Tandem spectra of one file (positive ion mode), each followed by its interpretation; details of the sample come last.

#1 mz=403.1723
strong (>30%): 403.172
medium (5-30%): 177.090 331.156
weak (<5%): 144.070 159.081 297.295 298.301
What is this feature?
Best ion formula, uncertain: C20H28NaO7+. (p = 0.73). Eluted at 5.1 min.
Fragment ions: 159.081: C11H11O+; 177.090: C9H14NaO2+; 331.156: C19H23O5+ (loss of CH5NaO2); 403.172: precursor

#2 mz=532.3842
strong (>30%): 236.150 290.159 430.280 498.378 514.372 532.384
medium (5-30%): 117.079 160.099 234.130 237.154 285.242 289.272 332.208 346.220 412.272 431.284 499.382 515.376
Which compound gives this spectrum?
Neutral losses: H2O to 514.372. Eluted at 3.8 min.

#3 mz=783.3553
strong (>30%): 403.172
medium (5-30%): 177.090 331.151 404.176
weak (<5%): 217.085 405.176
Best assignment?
Best ion formula, uncertain: C40H56NaO14+. Another ion of the same compound would help confirm this. (p = 0.66). Eluted at 5.2 min.
Fragment ions: 177.090: C9H14NaO2+

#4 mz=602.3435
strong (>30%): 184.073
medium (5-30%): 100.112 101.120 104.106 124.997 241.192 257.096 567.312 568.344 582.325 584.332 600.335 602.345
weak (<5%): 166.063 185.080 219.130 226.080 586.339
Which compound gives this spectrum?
Tentatively the lipid PC 22:4;O (C30H52NO9P, [M+H]+). (p = 0.58). Eluted at 3.6 min.
Fragment ions: 100.112: C6H14N+; 104.106: C5H14NO+; 166.063: C5H13NO3P+; 184.073: C5H15NO4P+; 567.312: C30H48O8P+ (loss of H2O + NH3); 602.345: precursor

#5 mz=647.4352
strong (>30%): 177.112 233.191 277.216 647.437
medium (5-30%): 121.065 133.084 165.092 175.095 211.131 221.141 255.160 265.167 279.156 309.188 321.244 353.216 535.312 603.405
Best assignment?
Tentatively Oxtoxynol-10, CC(C)(C)CC(C)(C)c1ccc(OCCOCCOCCOCCOCCOCCOCCOCCOCCOCCO)cc1 or a related isomer (C34H62O11, [M+H]+). (p = 0.52). Eluted at 5.4 min.
Fragment ions: 121.065: C8H9O+; 165.092: C10H13O2+; 177.112: C8H17O4+; 233.191: C16H25O+; 255.160: C14H23O4+; 265.167: C12H25O6+; 277.216: C18H29O2+; 309.188: C21H25O2+; 321.244: C20H33O3+; 353.216: C16H33O8+; 535.312: C26H47O11+; 647.437: precursor
Chance of each structure for C34H62O11 [M+H]+: 36% Oxtoxynol-10, CC(C)(C)CC(C)(C)c1ccc(OCCOCCOCCOCCOCCOCCOCCOCCOCCOCCO)cc1; 6% CCCCCC(C)(C)c1ccc(OCCOCCOCCOCCOCCOCCOCCOCCOCCOCCO)cc1; 3% CCCCCCCCc1ccc(OCCOCCOCCOCCOCCOCCOCCOCCOCCOCCO)cc1; 55% none of these

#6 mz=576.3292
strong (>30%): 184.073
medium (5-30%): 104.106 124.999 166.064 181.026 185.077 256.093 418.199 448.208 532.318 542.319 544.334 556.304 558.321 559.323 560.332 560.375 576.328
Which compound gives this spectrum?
C28H51NO9P+; most likely C28H50NO9P as [M+H]+. No structure assigned. Likely class: Glycerophospholipids. (p = 0.98). Eluted at 3.5 min.
Fragment ions: 104.106: C5H14NO+; 124.999: C2H6O4P+; 166.064: C5H13NO3P+; 181.026: C5H10O5P+; 184.073: C5H15NO4P+; 418.199: C19H33NO7P+; 448.208: C20H35NO8P+; 558.321: C28H49NO8P+ (loss of H2O); 576.328: precursor

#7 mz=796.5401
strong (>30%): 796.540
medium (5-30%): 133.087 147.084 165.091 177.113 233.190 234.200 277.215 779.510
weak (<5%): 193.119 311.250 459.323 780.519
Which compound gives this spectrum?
Tentatively CCCCCCCCc1ccc(OCCOCCOCCOCCOCCOCCOCCOCCOCCOCCOCCOCCOCCO)cc1 or a related isomer (C40H74O14, [M+NH4]+). (p = 0.51). Eluted at 5.3 min.
Fragment ions: 133.087: C6H13O3+; 165.091: C10H13O2+; 177.113: C8H17O4+; 233.190: C16H25O+; 277.215: C18H29O2+; 796.540: precursor
Chance of each structure for C40H74O14 [M+NH4]+: 43% CCCCCCCCc1ccc(OCCOCCOCCOCCOCCOCCOCCOCCOCCOCCOCCOCCOCCO)cc1; 24% Triton X-100.13, CC(C)(C)CC(C)(C)c1ccc(OCCOCCOCCOCCOCCOCCOCCOCCOCCOCCOCCOCCOCCO)cc1; 33% none of these

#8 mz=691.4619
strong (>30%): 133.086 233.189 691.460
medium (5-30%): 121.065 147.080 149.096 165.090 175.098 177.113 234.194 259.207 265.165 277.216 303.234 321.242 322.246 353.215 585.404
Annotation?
C36H67O12+; most likely C36H66O12 as [M+H]+. No structure assigned. (p = 0.86). Eluted at 5.4 min.
Fragment ions: 121.065: C8H9O+; 133.086: C6H13O3+; 149.096: C10H13O+; 165.090: C10H13O2+; 175.098: C8H15O4+; 177.113: C8H17O4+; 233.189: C16H25O+; 259.207: C18H27O+; 265.165: C12H25O6+; 277.216: C18H29O2+; 303.234: C20H31O2+; 321.242: C20H33O3+; 585.404: C32H57O9+; 691.460: precursor
Chance of each structure for C36H66O12 [M+H]+: 30% Octoxynol-11, CC(C)(C)CC(C)(C)c1ccc(OCCOCCOCCOCCOCCOCCOCCOCCOCCOCCOCCO)cc1; 16% CCCCCCCCc1ccc(OCCOCCOCCOCCOCCOCCOCCOCCOCCOCCOCCO)cc1; 54% none of these

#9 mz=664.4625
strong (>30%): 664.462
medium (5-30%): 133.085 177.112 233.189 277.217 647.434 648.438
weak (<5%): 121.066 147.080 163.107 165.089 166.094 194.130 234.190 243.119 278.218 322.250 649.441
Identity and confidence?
Composition C34H66NO11+; not identified further. This scan alone may not settle the call. Eluted at 5.4 min.

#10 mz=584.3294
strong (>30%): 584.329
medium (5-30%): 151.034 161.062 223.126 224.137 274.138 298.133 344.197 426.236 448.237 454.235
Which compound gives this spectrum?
Best ion formula, uncertain: C30H47N3NaO7+. (p = 0.74). Eluted at 5.0 min.
Fragment ions: 224.137: C9H19N3NaO2+; 274.138: C9H21N3NaO5+; 426.236: C22H33N3NaO4+; 584.329: precursor

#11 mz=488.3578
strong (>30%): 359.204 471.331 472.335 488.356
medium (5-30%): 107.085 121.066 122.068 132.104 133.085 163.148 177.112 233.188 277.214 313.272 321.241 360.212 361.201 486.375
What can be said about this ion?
Composition C26H50NO7+; not identified further. This scan alone may not settle the call. Eluted at 5.5 min.

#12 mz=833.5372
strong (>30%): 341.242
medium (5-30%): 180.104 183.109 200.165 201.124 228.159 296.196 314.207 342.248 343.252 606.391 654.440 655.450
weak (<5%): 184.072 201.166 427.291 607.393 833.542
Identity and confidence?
C43H73N6O10+; most likely C43H72N6O10 as [M+H]+. No structure assigned. Likely class: Carboxylic acids and derivatives. (p = 0.87). Eluted at 4.6 min.
Fragment ions: 183.109: C4H15N4O4+; 200.165: C11H22NO2+; 201.124: C9H17N2O3+; 606.391: C31H52N5O7+; 607.393: C28H55N4O10+; 833.542: precursor

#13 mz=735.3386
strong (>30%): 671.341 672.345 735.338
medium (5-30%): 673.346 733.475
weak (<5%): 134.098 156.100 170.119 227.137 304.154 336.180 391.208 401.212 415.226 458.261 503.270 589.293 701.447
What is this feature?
Best ion formula, uncertain: C37H52N4NaO8S+. Another ion of the same compound would help confirm this. (p = 0.70). Eluted at 3.3 min.

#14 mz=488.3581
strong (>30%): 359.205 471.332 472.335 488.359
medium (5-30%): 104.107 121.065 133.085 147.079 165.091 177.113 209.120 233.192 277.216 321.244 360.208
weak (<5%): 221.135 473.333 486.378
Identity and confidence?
[M+NH4]+ of C26H46O7, probably CC(C)(C)CC(C)(C)c1ccc(OCCOCCOCCOCCOCCOCCO)cc1. Likely class: Benzene and substituted derivatives. (p = 0.75). Eluted at 5.5 min.
Fragment ions: 121.065: C8H9O+; 165.091: C10H13O2+; 233.192: C16H25O+ (*CCOc1ccc(C(C)(C)CC(C)(C)C)cc1); 359.205: C18H31O7+ (*c1ccc(OCCOCCOCCOCCOCCOCCO)cc1); 471.332: C26H47O7+ (loss of NH3); 488.359: precursor
Chance of each structure for C26H46O7 [M+NH4]+: 75% CC(C)(C)CC(C)(C)c1ccc(OCCOCCOCCOCCOCCOCCO)cc1; 25% none of these

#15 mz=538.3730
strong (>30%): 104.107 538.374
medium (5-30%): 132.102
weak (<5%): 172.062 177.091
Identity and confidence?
Tentatively LDGCC 20:4, CCC=CCC=CCC=CCC=CCCCCCCC(=O)OCC(O)COC(OCC[N+](C)(C)C)C(=O)[O-] or a related isomer (C30H51NO7, [M+H]+). (p = 0.68). Eluted at 5.1 min.
Fragment ions: 104.107: C5H14NO+; 132.102: C6H14NO2+; 172.062: C7H10NO4+; 177.091: C11H13O2+; 538.374: precursor
Chance of each structure for C30H51NO7 [M+H]+: 68% LDGCC 20:4, CCC=CCC=CCC=CCC=CCCCCCCC(=O)OCC(O)COC(OCC[N+](C)(C)C)C(=O)[O-]; 32% none of these

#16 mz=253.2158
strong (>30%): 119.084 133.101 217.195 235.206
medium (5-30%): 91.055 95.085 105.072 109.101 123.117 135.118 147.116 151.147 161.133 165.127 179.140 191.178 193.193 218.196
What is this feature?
C16H29O2+; most likely C16H28O2 as [M+H]+. No structure assigned. (p = 0.74). Eluted at 5.2 min.
Fragment ions: 91.055: C7H7+; 95.085: C7H11+; 109.101: C8H13+; 123.117: C9H15+; 133.101: C10H13+; 135.118: C10H15+; 165.127: C11H17O+ (loss of C5H12O); 217.195: C16H25+ (loss of 2 H2O); 235.206: C16H27O+ (loss of H2O)
Chance of each structure for C16H28O2 [M+H]+: 27% 5-[(Z)-dodec-5-enyl]oxolan-2-one, CCCCCCC=CCCCCC1CCC(=O)O1; 4% 6-[(Z)-undec-4-enyl]oxan-2-one, CCCCCCC=CCCCC1CCCC(=O)O1; 69% none of these

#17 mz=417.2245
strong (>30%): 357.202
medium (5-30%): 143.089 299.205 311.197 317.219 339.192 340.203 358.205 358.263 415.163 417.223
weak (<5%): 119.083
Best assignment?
C22H34NaO6+; most likely C22H34O6 as [M+Na]+. No structure assigned. This scan alone may not settle the call. (p = 0.89). Eluted at 4.0 min.
Fragment ions: 311.197: C19H28NaO2+; 339.192: C20H28NaO3+ (loss of C2H6O3); 357.202: C20H30NaO4+ (loss of C2H4O2); 417.223: precursor

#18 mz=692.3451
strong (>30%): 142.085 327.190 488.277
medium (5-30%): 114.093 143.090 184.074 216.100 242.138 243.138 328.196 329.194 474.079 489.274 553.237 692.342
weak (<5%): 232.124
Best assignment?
Best ion formula, uncertain: C37H50N5O6S+. Another ion of the same compound would help confirm this. (p = 0.51). Eluted at 4.1 min.
Fragment ions: 114.093: C6H12NO+; 232.124: C8H18N5OS+; 242.138: C10H18N4O3+•; 327.190: C20H27N2S+; 553.237: C30H37N2O6S+; 692.342: precursor

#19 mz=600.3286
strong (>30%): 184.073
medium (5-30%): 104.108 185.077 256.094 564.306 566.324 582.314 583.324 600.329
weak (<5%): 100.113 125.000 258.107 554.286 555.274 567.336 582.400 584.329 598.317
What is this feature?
Probably PC 22:5;O, C30H50NO9P, as [M+H]+. (p = 0.79). Eluted at 3.4 min.
Fragment ions: 100.113: C6H14N+; 104.108: C5H14NO+; 125.000: C2H6O4P+; 184.073: C5H15NO4P+; 256.094: C8H19NO6P+; 554.286: C28H45NO8P+ (loss of C2H6O); 600.329: precursor

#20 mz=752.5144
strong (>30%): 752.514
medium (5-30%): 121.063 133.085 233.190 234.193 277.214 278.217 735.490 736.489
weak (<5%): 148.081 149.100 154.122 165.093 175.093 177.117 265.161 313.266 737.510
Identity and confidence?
Best ion formula, uncertain: C38H74NO13+. This scan alone may not settle the call. Eluted at 5.3 min.

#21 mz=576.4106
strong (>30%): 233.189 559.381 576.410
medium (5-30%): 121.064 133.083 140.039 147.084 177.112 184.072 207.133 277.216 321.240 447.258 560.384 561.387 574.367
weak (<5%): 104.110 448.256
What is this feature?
Composition C30H58NO9+; not identified further. Likely class: Benzene and substituted derivatives. (p = 1.00). Eluted at 5.4 min.
Fragment ions: 121.064: C8H9O+; 177.112: C8H17O4+; 233.189: C16H25O+; 277.216: C18H29O2+; 447.258: C22H39O9+; 448.256: C21H38NO9+; 576.410: precursor

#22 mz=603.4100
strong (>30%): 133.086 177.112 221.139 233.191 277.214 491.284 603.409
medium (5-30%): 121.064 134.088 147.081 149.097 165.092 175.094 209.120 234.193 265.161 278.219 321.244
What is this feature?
Fragments with one fitting formula: 149.097 C10H13O+. Eluted at 5.4 min.

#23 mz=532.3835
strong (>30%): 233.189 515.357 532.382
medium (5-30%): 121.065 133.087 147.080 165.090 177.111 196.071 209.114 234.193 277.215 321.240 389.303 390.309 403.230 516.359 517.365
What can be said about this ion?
Best ion formula, uncertain: C28H54NO8+. Another ion of the same compound would help confirm this. Eluted at 5.5 min.

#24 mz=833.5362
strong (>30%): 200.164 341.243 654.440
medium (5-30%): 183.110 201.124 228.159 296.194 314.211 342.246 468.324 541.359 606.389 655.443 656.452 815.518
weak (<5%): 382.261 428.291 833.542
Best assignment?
C43H73N6O10+; most likely C43H72N6O10 as [M+H]+. No structure assigned. Likely class: Carboxylic acids and derivatives. (p = 0.86). Eluted at 4.5 min.
Fragment ions: 183.110: C4H15N4O4+; 201.124: C9H17N2O3+; 228.159: C12H22NO3+; 296.194: C10H26N5O5+; 468.324: C28H42N3O3+; 606.389: C31H52N5O7+; 833.542: precursor

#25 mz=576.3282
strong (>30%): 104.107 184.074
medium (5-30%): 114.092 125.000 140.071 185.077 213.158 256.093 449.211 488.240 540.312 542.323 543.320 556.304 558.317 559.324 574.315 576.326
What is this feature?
Tentatively the lipid LPC 20:4;O2 (C28H50NO9P, [M+H]+). (p = 0.67). Eluted at 3.4 min.
Fragment ions: 104.107: C5H14NO+; 114.092: C6H12NO+; 125.000: C2H6O4P+; 140.071: C7H10NO2+; 184.074: C5H15NO4P+; 488.240: C23H39NO8P+ (loss of C5H12O); 540.312: C28H47NO7P+ (loss of 2 H2O); 576.326: precursor

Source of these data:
Organism or sample type: Cyanobacteria
Acquired on: maXis
Data set: Cyanobacteria Plate 32 33 34
MassIVE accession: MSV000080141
